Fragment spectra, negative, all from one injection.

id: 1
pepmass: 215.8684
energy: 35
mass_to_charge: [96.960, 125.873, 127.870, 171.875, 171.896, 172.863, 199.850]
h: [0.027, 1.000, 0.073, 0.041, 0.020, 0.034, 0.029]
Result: Reads as inorganic or metal-containing ion. Estimated probability 0.65.

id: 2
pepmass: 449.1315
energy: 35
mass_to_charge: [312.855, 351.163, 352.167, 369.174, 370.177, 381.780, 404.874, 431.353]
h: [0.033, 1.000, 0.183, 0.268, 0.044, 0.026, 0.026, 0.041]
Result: Likely formula C19H30O8S2 ([M-H]-, ion C19H29O8S2-). Estimated probability 0.90.
Ranked candidates for C19H30O8S2 [M-H]-: 0.48 androstenediol (3beta,17beta) disulfate, CC12CCC(OS(=O)(=O)O)CC1=CCC1C2CCC2(C)C(OS(=O)(=O)O)CCC12; 0.04 CC12CCC(O)C=C1CCC1C2CCC2(C)C(OS(=O)(=O)OS(=O)(=O)O)CCC12; 0.48 none of these
Peaks: 351.163 C19H27O4S-; 369.174 C19H29O5S-

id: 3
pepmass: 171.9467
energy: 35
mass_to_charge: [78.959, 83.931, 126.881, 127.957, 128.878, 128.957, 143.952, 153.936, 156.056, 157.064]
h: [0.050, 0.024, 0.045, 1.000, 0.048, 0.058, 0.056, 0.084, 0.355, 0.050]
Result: Reads as inorganic or metal-containing ion. Estimated probability 0.80.

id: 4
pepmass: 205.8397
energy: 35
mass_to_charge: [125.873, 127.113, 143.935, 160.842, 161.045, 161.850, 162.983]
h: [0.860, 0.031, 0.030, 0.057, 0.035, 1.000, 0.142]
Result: Reads as inorganic or metal-containing ion. Estimated probability 0.80.

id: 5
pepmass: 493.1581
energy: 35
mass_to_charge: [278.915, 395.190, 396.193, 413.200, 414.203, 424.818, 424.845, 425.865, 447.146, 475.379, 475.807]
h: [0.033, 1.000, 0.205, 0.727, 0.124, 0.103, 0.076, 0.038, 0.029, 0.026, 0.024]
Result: Likely formula C21H34O9S2 ([M-H]-, ion C21H33O9S2-). Estimated probability 0.77.
Peaks: 395.190 C21H31O5S-; 413.200 C21H33O6S-

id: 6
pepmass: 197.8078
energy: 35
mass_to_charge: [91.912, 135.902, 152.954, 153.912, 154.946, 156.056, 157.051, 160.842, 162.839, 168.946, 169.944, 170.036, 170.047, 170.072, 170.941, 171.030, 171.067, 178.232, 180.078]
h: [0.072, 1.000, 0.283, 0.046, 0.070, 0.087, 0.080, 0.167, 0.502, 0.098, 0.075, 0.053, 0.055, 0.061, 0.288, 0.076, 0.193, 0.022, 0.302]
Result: Reads as inorganic or metal-containing ion. Estimated probability 0.80.

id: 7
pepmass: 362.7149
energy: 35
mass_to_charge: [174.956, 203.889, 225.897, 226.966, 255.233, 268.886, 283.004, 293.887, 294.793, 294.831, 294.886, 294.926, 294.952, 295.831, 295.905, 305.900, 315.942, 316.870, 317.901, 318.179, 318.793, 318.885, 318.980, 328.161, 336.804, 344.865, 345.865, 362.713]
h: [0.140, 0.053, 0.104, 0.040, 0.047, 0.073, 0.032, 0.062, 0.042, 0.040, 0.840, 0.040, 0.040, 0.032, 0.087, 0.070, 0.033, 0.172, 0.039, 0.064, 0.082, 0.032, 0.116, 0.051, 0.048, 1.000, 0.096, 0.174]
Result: Reads as inorganic or metal-containing ion. Estimated probability 0.80.

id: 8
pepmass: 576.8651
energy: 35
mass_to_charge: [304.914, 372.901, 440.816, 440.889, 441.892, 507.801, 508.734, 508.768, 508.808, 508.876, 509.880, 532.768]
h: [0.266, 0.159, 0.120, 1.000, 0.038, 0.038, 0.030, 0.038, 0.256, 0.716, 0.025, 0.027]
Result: Reads as inorganic or metal-containing ion. Estimated probability 0.80.

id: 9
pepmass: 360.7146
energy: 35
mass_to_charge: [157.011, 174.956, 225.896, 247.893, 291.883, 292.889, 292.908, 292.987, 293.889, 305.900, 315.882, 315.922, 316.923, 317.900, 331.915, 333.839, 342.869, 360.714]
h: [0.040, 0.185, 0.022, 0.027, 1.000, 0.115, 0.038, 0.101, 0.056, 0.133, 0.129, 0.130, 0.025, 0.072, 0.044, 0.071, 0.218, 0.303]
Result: Reads as inorganic or metal-containing ion. Estimated probability 0.80.

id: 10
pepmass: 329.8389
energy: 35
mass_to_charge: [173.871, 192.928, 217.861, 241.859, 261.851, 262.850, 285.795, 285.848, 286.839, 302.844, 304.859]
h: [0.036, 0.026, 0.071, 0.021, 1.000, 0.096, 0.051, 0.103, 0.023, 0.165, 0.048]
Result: Reads as inorganic or metal-containing ion. Estimated probability 0.80.

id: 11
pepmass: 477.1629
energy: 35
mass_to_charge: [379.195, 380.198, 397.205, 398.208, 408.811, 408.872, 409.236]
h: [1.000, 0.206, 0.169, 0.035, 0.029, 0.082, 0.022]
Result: Likely formula C21H34O8S2 ([M-H]-, ion C21H33O8S2-). Class: Steroids and steroid derivatives. Estimated probability 0.89.
Ranked candidates for C21H34O8S2 [M-H]-: 0.50 pregnenediol disulfate, CC(OS(=O)(=O)O)C1CCC2C3CC=C4CC(OS(=O)(=O)O)CCC4(C)C3CCC12C; 0.50 none of these
Peaks: 379.195 C21H31O4S-; 397.205 C21H33O5S-

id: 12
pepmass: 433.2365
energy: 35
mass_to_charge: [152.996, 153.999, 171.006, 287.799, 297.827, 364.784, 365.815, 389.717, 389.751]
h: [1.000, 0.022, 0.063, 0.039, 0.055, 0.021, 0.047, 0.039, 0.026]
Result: Likely the lipid LPA 18:2 (C21H39O7P, [M-H]-). Estimated probability 0.74.
Peaks: 152.996 C3H6O5P-; 171.006 C3H8O6P-

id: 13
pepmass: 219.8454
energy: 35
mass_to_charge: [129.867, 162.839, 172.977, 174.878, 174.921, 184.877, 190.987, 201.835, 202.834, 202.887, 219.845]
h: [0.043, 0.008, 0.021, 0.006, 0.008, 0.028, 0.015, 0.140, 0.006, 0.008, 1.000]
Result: Reads as inorganic or metal-containing ion. Estimated probability 0.80.

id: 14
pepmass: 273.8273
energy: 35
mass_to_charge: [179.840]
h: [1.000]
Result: Reads as inorganic or metal-containing ion. Estimated probability 0.65.

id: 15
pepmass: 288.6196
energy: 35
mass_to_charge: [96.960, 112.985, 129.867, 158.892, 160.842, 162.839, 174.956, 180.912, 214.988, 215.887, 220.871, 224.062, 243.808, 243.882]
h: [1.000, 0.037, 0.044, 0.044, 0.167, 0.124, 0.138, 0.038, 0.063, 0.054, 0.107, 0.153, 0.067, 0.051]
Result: Reads as inorganic or metal-containing ion. Estimated probability 0.65.

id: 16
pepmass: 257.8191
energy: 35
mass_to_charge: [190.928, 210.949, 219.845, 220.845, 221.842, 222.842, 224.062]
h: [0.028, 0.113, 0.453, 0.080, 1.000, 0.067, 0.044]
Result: Reads as inorganic or metal-containing ion. Estimated probability 0.80.

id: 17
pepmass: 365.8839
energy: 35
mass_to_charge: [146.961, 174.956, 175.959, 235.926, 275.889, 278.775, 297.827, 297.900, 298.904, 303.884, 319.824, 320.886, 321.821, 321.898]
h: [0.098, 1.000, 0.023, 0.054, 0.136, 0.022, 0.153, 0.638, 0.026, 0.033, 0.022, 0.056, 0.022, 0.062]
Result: Reads as inorganic or metal-containing ion. Estimated probability 0.80.

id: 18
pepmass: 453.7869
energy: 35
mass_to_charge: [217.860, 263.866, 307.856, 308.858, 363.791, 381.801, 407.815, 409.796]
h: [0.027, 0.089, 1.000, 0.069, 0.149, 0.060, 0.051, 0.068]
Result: Reads as inorganic or metal-containing ion. Estimated probability 0.80.

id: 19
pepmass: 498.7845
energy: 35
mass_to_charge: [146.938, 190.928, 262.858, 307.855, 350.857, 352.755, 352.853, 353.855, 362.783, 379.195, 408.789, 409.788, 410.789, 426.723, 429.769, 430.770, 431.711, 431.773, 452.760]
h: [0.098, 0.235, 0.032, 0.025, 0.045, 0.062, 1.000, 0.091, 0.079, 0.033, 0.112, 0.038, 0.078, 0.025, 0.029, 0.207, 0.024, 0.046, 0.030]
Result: Reads as inorganic or metal-containing ion. Estimated probability 0.80.
